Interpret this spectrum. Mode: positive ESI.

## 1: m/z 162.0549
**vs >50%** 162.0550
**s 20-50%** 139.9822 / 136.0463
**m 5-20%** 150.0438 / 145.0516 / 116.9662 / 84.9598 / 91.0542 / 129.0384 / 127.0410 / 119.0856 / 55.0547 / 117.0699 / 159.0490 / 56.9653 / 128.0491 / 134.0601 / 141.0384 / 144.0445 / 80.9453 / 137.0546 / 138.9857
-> C9H8NO2+; most likely C9H7NO2 as [M+H]+. No structure assigned. Eluted at 2.7 min.

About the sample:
Organism: Mus musculus
Acquired on: Q Exactive
Preparation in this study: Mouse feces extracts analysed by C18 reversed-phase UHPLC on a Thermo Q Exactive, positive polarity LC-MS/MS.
Medium: normal chow diet
Genotype: wild type
Material: feces
Study: SEED - Fpr1
Tags: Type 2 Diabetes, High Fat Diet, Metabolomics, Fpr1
